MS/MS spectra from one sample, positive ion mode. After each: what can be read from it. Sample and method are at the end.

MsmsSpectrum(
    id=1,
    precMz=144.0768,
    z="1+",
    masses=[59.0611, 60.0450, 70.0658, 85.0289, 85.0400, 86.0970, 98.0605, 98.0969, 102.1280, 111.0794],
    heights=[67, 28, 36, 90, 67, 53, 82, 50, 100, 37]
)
Ion formula probably C5H10N3O2+. RT 10.5 min.
Annotated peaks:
- 59.0611 C2H7N2+ (C3H3NO2 lost)
- 60.0450 C2H6NO+ (C3H4N2O lost)
- 70.0658 C4H8N+ (CH2N2O2 lost)
- 85.0289 C4H5O2+ (CH5N3 lost)
- 85.0400 C3H5N2O+ (C2H5NO lost)

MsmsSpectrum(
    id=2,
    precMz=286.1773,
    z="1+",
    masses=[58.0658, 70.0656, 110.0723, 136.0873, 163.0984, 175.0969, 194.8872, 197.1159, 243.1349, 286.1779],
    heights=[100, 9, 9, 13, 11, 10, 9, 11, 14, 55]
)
Fragments with one fitting formula: 163.0984 C8H11N4+, 136.0873 C7H10N3+, 70.0656 C4H8N+, 58.0658 C3H8N+. Ranked ion formulas (unconfirmed): C14H20N7+ (53% of fragment height). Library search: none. RT 10.6 min.

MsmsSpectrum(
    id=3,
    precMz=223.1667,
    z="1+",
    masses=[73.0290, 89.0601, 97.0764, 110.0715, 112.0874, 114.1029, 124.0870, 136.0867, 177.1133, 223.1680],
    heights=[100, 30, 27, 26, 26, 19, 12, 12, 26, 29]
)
Composition C10H19N6+; not identified further. This ion alone may not settle the call. RT 11.0 min.
Annotated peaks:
- 97.0764 C5H9N2+
- 110.0715 C5H8N3+
- 112.0874 C5H10N3+
- 114.1029 C5H12N3+
- 124.0870 C6H10N3+ (C4H9N3 lost)
- 136.0867 C7H10N3+ (C3H9N3 lost)
- 223.1680 C10H19N6+ (precursor)

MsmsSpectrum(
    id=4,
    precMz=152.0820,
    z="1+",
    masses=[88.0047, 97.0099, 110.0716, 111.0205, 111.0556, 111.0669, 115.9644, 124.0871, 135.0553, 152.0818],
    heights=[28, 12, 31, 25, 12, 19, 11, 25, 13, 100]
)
Composition C7H10N3O+; not identified further. RT 12.1 min.

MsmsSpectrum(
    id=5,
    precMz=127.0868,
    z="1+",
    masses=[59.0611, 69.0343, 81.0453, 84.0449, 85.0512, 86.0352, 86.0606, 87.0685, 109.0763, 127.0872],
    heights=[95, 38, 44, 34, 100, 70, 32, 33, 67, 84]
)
Composition C6H11N2O+; not identified further. RT 12.1 min.
Annotated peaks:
- 59.0611 C2H7N2+ (C4H4O lost)
- 69.0343 C4H5O+ (C2H6N2 lost)
- 81.0453 C4H5N2+ (C2H6O lost)
- 84.0449 C4H6NO+ (C2H5N lost)
- 86.0606 C4H8NO+ (C2H3N lost)
- 109.0763 C6H9N2+ (H2O lost)
- 127.0872 C6H11N2O+ (precursor)

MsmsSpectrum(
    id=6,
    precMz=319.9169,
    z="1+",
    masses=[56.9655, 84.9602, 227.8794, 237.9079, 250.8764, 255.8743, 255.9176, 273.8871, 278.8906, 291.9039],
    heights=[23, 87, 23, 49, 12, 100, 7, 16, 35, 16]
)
Reads as inorganic or metal-containing ion. RT 12.4 min.

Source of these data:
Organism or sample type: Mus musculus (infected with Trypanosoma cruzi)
Mass spectrometer: Q Exactive
Sample metadata: treatment: carnitine; latitude and longitude as deposited: 35.19 N, 97.44 W; method: polar C18, positive mode, Q Exactive; extract: methanol (100%); health: acute Chagas disease; material: blood plasma
Title: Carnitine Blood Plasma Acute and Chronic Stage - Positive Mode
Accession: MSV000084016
